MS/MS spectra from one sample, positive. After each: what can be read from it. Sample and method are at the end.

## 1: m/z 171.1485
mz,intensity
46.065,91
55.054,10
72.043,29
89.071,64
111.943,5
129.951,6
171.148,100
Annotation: [M+H]+ of C9H18N2O, probably 3-Cyclohexyl-1,1-dimethylurea, CN(C)C(=O)NC1CCCCC1. Class: Organic carbonic acids and derivatives. (p = 0.73). Elutes at 464 s.
Fragment ions: 46.065 C2H8N+ loss of C7H11NO; 55.054 C4H7+ loss of C5H12N2O; 72.043 C3H6NO+ loss of C6H13N; 89.071 C3H9N2O+ loss of C6H10; 171.148 C9H19N2O+ (precursor)
Candidates for C9H18N2O [M+H]+, with the chance of each: 0.73 3-Cyclohexyl-1,1-dimethylurea, CN(C)C(=O)NC1CCCCC1; 0.27 something else

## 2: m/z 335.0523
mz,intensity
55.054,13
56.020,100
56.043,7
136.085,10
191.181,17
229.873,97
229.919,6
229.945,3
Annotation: The ion is C17H12NaO6+. A better scan would help confirm this. Some main peaks are unassigned, so the spectrum may be mixed. Elutes at 466 s.

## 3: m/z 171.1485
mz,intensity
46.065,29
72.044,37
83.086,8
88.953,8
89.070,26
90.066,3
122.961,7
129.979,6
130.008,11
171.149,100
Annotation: [M+H]+ of C9H18N2O, probably 3-Cyclohexyl-1,1-dimethylurea, CN(C)C(=O)NC1CCCCC1. Class: Organic carbonic acids and derivatives. (p = 0.71). Elutes at 468 s.
Fragment ions: 46.065 C2H8N+ loss of C7H11NO; 72.044 C3H6NO+ loss of C6H13N; 83.086 C6H11+ loss of C3H8N2O; 89.070 C3H9N2O+ loss of C6H10; 171.149 C9H19N2O+ (precursor)
Candidates for C9H18N2O [M+H]+, with the chance of each: 0.71 3-Cyclohexyl-1,1-dimethylurea, CN(C)C(=O)NC1CCCCC1; 0.29 something else

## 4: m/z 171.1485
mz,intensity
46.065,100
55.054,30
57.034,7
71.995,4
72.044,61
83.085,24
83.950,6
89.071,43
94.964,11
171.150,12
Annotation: [M+H]+ of C9H18N2O, probably 3-Cyclohexyl-1,1-dimethylurea, CN(C)C(=O)NC1CCCCC1. Class: Organic carbonic acids and derivatives. (p = 0.74). Elutes at 468 s.
Fragment ions: 46.065 C2H8N+ loss of C7H11NO; 55.054 C4H7+ loss of C5H12N2O; 57.034 C3H5O+ loss of C6H14N2; 72.044 C3H6NO+ loss of C6H13N; 83.085 C6H11+ loss of C3H8N2O; 89.071 C3H9N2O+ loss of C6H10; 171.150 C9H19N2O+ (precursor)
Candidates for C9H18N2O [M+H]+, with the chance of each: 0.74 3-Cyclohexyl-1,1-dimethylurea, CN(C)C(=O)NC1CCCCC1; 0.26 something else

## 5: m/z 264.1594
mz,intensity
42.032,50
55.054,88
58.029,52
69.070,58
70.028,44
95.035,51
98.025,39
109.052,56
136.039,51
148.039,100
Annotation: Ion C15H22NO3+, likely [M+H]+ of C15H21NO3; structure open. (p = 0.80). Elutes at 468 s.
Fragment ions: 55.054 C4H7+; 58.029 C2H4NO+; 69.070 C5H9+ loss of C10H13NO3; 70.028 C3H4NO+ loss of C12H18O2; 109.052 C6H7NO+•; 136.039 C7H6NO2+ loss of C8H16O; 148.039 C8H6NO2+ loss of C7H16O

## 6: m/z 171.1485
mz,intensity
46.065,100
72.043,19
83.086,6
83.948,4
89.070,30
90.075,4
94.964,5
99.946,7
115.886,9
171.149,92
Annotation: [M+H]+ of C9H18N2O, probably 3-Cyclohexyl-1,1-dimethylurea, CN(C)C(=O)NC1CCCCC1. Class: Organic carbonic acids and derivatives. (p = 0.71). Elutes at 470 s.
Fragment ions: 46.065 C2H8N+ loss of C7H11NO; 72.043 C3H6NO+ loss of C6H13N; 89.070 C3H9N2O+ loss of C6H10; 171.149 C9H19N2O+ (precursor)
Candidates for C9H18N2O [M+H]+, with the chance of each: 0.71 3-Cyclohexyl-1,1-dimethylurea, CN(C)C(=O)NC1CCCCC1; 0.29 something else

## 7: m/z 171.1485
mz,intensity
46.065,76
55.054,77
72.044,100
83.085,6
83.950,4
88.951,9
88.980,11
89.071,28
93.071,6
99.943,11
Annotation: [M+H]+ of C9H18N2O, probably 3-Cyclohexyl-1,1-dimethylurea, CN(C)C(=O)NC1CCCCC1. Class: Organic carbonic acids and derivatives. (p = 0.73). Elutes at 470 s.
Fragment ions: 46.065 C2H8N+ loss of C7H11NO; 55.054 C4H7+ loss of C5H12N2O; 72.044 C3H6NO+ loss of C6H13N; 83.085 C6H11+ loss of C3H8N2O; 89.071 C3H9N2O+ loss of C6H10; 93.071 C7H9+ loss of C2H10N2O
Candidates for C9H18N2O [M+H]+, with the chance of each: 0.73 3-Cyclohexyl-1,1-dimethylurea, CN(C)C(=O)NC1CCCCC1; 0.27 something else

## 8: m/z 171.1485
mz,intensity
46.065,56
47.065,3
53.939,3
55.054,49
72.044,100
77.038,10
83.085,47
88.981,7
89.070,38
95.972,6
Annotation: [M+H]+ of C9H18N2O, probably 3-Cyclohexyl-1,1-dimethylurea, CN(C)C(=O)NC1CCCCC1. Class: Organic carbonic acids and derivatives. (p = 0.74). Elutes at 471 s.
Fragment ions: 46.065 C2H8N+ loss of C7H11NO; 55.054 C4H7+ loss of C5H12N2O; 72.044 C3H6NO+ loss of C6H13N; 77.038 C6H5+ loss of C3H14N2O; 83.085 C6H11+ loss of C3H8N2O; 89.070 C3H9N2O+ loss of C6H10
Candidates for C9H18N2O [M+H]+, with the chance of each: 0.74 3-Cyclohexyl-1,1-dimethylurea, CN(C)C(=O)NC1CCCCC1; 0.26 something else

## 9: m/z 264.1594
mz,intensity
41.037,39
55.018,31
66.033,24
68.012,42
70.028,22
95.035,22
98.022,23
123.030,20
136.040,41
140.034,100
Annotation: Ion C15H22NO3+, likely [M+H]+ of C15H21NO3; structure open. Class: Pyridines and derivatives. (p = 0.83). Elutes at 472 s.
Fragment ions: 55.018 C3H3O+; 68.012 C3H2NO+ loss of C12H20O2; 70.028 C3H4NO+ loss of C12H18O2; 123.030 C6H5NO2+•; 136.040 C7H6NO2+ loss of C8H16O; 140.034 C6H6NO3+ loss of C9H16
Candidates for C15H21NO3 [M+H]+, with the chance of each: 0.38 Pyridoxatin, C=CC1CC(C)CC(C)C1c1c(O)ccn(O)c1=O; 0.62 something else

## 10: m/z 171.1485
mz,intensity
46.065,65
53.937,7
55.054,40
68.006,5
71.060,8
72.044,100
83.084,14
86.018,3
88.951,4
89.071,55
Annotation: [M+H]+ of C9H18N2O, probably 3-Cyclohexyl-1,1-dimethylurea, CN(C)C(=O)NC1CCCCC1. (p = 0.74). Elutes at 473 s.
Fragment ions: 46.065 C2H8N+ loss of C7H11NO; 55.054 C4H7+ loss of C5H12N2O; 71.060 C3H7N2+ loss of C6H12O; 72.044 C3H6NO+ loss of C6H13N; 89.071 C3H9N2O+ loss of C6H10
Candidates for C9H18N2O [M+H]+, with the chance of each: 0.74 3-Cyclohexyl-1,1-dimethylurea, CN(C)C(=O)NC1CCCCC1; 0.26 something else

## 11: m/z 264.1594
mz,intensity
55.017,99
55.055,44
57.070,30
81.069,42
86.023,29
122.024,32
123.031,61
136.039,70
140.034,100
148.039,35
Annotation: Ion C15H22NO3+, likely [M+H]+ of C15H21NO3; structure open. (p = 0.89). Elutes at 476 s.
Fragment ions: 55.017 C3H3O+; 55.055 C4H7+; 57.070 C4H9+; 81.069 C6H9+ loss of C9H13NO3; 86.023 C3H4NO2+ loss of C12H18O; 122.024 C6H4NO2+ loss of C9H18O; 123.031 C6H5NO2+•; 136.039 C7H6NO2+ loss of C8H16O; 140.034 C6H6NO3+ loss of C9H16; 148.039 C8H6NO2+ loss of C7H16O
Candidates for C15H21NO3 [M+H]+, with the chance of each: 0.48 Pyridoxatin, C=CC1CC(C)CC(C)C1c1c(O)ccn(O)c1=O; 0.06 C=C(C)C1CCC(C)CC1c1c(O)ccn(O)c1=O; 0.06 CC1CCC2C(C1)c1c(ccn(O)c1=O)OC2(C)C; 0.40 something else

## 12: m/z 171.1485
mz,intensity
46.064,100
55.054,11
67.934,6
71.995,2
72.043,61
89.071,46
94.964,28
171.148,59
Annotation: Ion C9H19N2O+, likely [M+H]+ of C9H18N2O; structure open. Class: Organic carbonic acids and derivatives. A better scan would help confirm this. (p = 0.92). Elutes at 476 s.
Fragment ions: 46.064 C2H8N+ loss of C7H11NO; 55.054 C4H7+ loss of C5H12N2O; 72.043 C3H6NO+ loss of C6H13N; 89.071 C3H9N2O+ loss of C6H10; 171.148 C9H19N2O+ (precursor)
Candidates for C9H18N2O [M+H]+, with the chance of each: 0.35 3-Cyclohexyl-1,1-dimethylurea, CN(C)C(=O)NC1CCCCC1; 0.65 something else

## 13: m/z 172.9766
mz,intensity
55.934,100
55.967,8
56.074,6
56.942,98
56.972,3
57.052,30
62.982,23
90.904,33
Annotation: Reads as inorganic or metal-containing ion. (p = 0.80). Elutes at 477 s.

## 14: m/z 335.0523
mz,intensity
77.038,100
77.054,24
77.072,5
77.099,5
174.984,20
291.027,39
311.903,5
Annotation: [M+Na]+ of C17H12O6; best candidate, uncertain: Aflatoxin b1, COc1cc2c(c3oc(=O)c4c(c13)CCC4=O)C1C=COC1O2. (p = 0.52). Elutes at 478 s.
Fragment ions: 77.038 C6H5+
Candidates for C17H12O6 [M+Na]+, with the chance of each: 0.52 Aflatoxin b1, COc1cc2c(c3oc(=O)c4c(c13)CCC4=O)C1C=COC1O2; 0.48 something else

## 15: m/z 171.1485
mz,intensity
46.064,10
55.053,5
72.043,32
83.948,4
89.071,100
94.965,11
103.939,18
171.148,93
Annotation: Ion C9H19N2O+, likely [M+H]+ of C9H18N2O; structure open. A better scan would help confirm this. (p = 0.89). Elutes at 480 s.
Fragment ions: 46.064 C2H8N+ loss of C7H11NO; 55.053 C4H7+ loss of C5H12N2O; 72.043 C3H6NO+ loss of C6H13N; 89.071 C3H9N2O+ loss of C6H10; 171.148 C9H19N2O+ (precursor)
Candidates for C9H18N2O [M+H]+, with the chance of each: 0.31 3-Cyclohexyl-1,1-dimethylurea, CN(C)C(=O)NC1CCCCC1; 0.69 something else

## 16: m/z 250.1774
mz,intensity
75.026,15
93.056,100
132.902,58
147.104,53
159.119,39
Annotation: The ion is C13H25NNaO2+. Another ion of the same compound would help confirm this. Elutes at 480 s.

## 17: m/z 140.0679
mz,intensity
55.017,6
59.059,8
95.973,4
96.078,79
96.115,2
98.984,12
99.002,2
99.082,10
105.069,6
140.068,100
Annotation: Ion C5H11NNaO2+, likely [M+Na]+ of C5H11NO2; structure open. A better scan would help confirm this. (p = 0.71). Elutes at 481 s.
Fragment ions: 55.017 C3H3O+ loss of C2H8NNaO; 96.078 C4H11NNa+ loss of CO2; 140.068 C5H11NNaO2+ (precursor)

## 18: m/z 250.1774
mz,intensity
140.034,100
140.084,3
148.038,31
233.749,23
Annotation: The ion is C13H25NNaO2+. Another ion of the same compound would help confirm this. Some main peaks are unassigned, so the spectrum may be mixed. Elutes at 482 s.

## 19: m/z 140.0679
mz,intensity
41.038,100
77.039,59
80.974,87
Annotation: Ion formula probably C5H11NNaO2+. A better scan would help confirm this. Some main peaks are unassigned, so the spectrum may be mixed. Elutes at 483 s.

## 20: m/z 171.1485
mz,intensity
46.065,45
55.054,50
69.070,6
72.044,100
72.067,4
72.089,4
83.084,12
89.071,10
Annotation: [M+H]+ of C9H18N2O, probably 3-Cyclohexyl-1,1-dimethylurea, CN(C)C(=O)NC1CCCCC1. Class: Organic carbonic acids and derivatives. (p = 0.74). Elutes at 484 s.
Fragment ions: 46.065 C2H8N+ loss of C7H11NO; 55.054 C4H7+ loss of C5H12N2O; 69.070 C5H9+ loss of C4H10N2O; 72.044 C3H6NO+ loss of C6H13N; 89.071 C3H9N2O+ loss of C6H10
Candidates for C9H18N2O [M+H]+, with the chance of each: 0.74 3-Cyclohexyl-1,1-dimethylurea, CN(C)C(=O)NC1CCCCC1; 0.26 something else

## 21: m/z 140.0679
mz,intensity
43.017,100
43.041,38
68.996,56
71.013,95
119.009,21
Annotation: Ion C5H11NNaO2+, likely [M+Na]+ of C5H11NO2; structure open. A better scan would help confirm this. (p = 0.81). Elutes at 485 s.
Fragment ions: 43.017 C2H3O+ loss of C3H8NNaO; 71.013 C3H3O2+ loss of C2H8NNa
Candidates for C5H11NO2 [M+Na]+, with the chance of each: 0.42 4-Methylmorpholine-N-oxide, C[N+]1([O-])CCOCC1; 0.58 something else

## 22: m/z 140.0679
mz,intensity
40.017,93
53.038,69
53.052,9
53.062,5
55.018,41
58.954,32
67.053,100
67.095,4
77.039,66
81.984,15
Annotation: Ion formula probably C5H11NNaO2+. A better scan would help confirm this. (p = 0.80). Elutes at 486 s.
Fragment ions: 53.038 C4H5+ loss of CH6NNaO2; 55.018 C3H3O+ loss of C2H8NNaO; 67.053 C5H7+ loss of H4NNaO2

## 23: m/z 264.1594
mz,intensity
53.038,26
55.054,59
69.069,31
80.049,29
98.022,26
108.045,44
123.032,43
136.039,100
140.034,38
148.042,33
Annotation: Ion formula probably C15H22NO3+. (p = 0.83). Elutes at 489 s.
Fragment ions: 53.038 C4H5+; 55.054 C4H7+; 69.069 C5H9+ loss of C10H13NO3; 80.049 C5H6N+ loss of C10H16O3; 108.045 C6H6NO+ loss of C9H16O2; 123.032 C6H5NO2+•; 136.039 C7H6NO2+ loss of C8H16O; 140.034 C6H6NO3+ loss of C9H16

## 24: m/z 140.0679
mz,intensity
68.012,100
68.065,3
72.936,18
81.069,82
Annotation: Ion formula probably C5H11NNaO2+. A better scan would help confirm this. Some main peaks are unassigned, so the spectrum may be mixed. Elutes at 489 s.

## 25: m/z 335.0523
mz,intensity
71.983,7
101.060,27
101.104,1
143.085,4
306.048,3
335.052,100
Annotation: Ion formula probably C17H12NaO6+. A better scan would help confirm this. Elutes at 491 s.

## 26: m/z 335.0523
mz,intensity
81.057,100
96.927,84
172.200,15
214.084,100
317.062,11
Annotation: Ion formula probably C17H12NaO6+. A better scan would help confirm this. Some main peaks are unassigned, so the spectrum may be mixed. Elutes at 491 s.

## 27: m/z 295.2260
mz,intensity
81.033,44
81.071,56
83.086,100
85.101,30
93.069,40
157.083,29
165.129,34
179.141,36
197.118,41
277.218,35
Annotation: The ion is C18H31O3+. (p = 0.99). Elutes at 492 s.
Fragment ions: 81.033 C5H5O+; 83.086 C6H11+; 85.101 C6H13+; 93.069 C7H9+

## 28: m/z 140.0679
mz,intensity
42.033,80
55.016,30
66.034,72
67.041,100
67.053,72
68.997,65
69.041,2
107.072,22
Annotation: Ion C5H11NNaO2+, likely [M+Na]+ of C5H11NO2; structure open. A better scan would help confirm this. (p = 0.71). Elutes at 494 s.
Fragment ions: 42.033 C2H4N+ loss of C3H7NaO2; 55.016 CH4NaO+ loss of C4H7NO; 66.034 C4H4N+ loss of CH7NaO2
Candidates for C5H11NO2 [M+Na]+, with the chance of each: 0.24 VALINE, CC(C)C(N)C(=O)O; 0.05 4-aminopentanoic acid, CC(N)CCC(=O)O; 0.04 Isovaline, CCC(C)(N)C(=O)O; 0.67 something else

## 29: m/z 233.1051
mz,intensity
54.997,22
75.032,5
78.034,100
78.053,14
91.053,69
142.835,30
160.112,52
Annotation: By mass alone: 160.112 C11H14N+, 78.034 C5H4N+. Elutes at 495 s.

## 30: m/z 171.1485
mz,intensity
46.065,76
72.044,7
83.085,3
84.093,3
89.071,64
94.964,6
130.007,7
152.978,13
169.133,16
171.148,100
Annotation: [M+H]+ of C9H18N2O; best candidate, uncertain: 3-Cyclohexyl-1,1-dimethylurea, CN(C)C(=O)NC1CCCCC1. (p = 0.69). Elutes at 495 s.
Fragment ions: 46.065 C2H8N+ loss of C7H11NO; 72.044 C3H6NO+ loss of C6H13N; 83.085 C6H11+ loss of C3H8N2O; 89.071 C3H9N2O+ loss of C6H10; 171.148 C9H19N2O+ (precursor)
Candidates for C9H18N2O [M+H]+, with the chance of each: 0.69 3-Cyclohexyl-1,1-dimethylurea, CN(C)C(=O)NC1CCCCC1; 0.31 something else

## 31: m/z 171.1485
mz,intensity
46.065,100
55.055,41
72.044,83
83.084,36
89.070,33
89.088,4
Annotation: [M+H]+ of C9H18N2O, probably 3-Cyclohexyl-1,1-dimethylurea, CN(C)C(=O)NC1CCCCC1. Class: Organic carbonic acids and derivatives. (p = 0.74). Elutes at 495 s.
Fragment ions: 46.065 C2H8N+ loss of C7H11NO; 55.055 C4H7+ loss of C5H12N2O; 72.044 C3H6NO+ loss of C6H13N; 89.070 C3H9N2O+ loss of C6H10
Candidates for C9H18N2O [M+H]+, with the chance of each: 0.74 3-Cyclohexyl-1,1-dimethylurea, CN(C)C(=O)NC1CCCCC1; 0.26 something else

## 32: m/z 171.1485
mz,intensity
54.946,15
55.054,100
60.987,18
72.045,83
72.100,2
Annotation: Ion C9H19N2O+, likely [M+H]+ of C9H18N2O; structure open. (p = 0.78). Elutes at 495 s.
Fragment ions: 55.054 C4H7+ loss of C5H12N2O; 72.045 C3H6NO+ loss of C6H13N
Candidates for C9H18N2O [M+H]+, with the chance of each: 0.28 1-Cyclohexyl-3-ethylurea, CCNC(=O)NC1CCCCC1; 0.05 3-Cyclohexyl-1,1-dimethylurea, CN(C)C(=O)NC1CCCCC1; 0.67 something else

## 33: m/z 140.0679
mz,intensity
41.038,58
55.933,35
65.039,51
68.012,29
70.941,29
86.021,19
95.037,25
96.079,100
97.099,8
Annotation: Ion formula probably C5H11NNaO2+. A better scan would help confirm this. Elutes at 496 s.

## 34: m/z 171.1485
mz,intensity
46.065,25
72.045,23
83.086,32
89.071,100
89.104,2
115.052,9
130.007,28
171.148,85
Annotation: [M+H]+ of C9H18N2O, probably 3-Cyclohexyl-1,1-dimethylurea, CN(C)C(=O)NC1CCCCC1. Class: Organic carbonic acids and derivatives. (p = 0.70). Elutes at 500 s.
Fragment ions: 46.065 C2H8N+ loss of C7H11NO; 72.045 C3H6NO+ loss of C6H13N; 83.086 C6H11+ loss of C3H8N2O; 89.071 C3H9N2O+ loss of C6H10; 171.148 C9H19N2O+ (precursor)
Candidates for C9H18N2O [M+H]+, with the chance of each: 0.70 3-Cyclohexyl-1,1-dimethylurea, CN(C)C(=O)NC1CCCCC1; 0.30 something else

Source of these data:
Sample origin: Aspergillus section Flavi
Acquired on: Agilent Quadrupole Time-of-Flight LC/MS
Material: agar culture plugs
Extract: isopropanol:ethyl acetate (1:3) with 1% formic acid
Time: 7 days
Medium: Czapek yeast agar (CYA)
Title: Chemodiversity in Aspergillus section Flavi
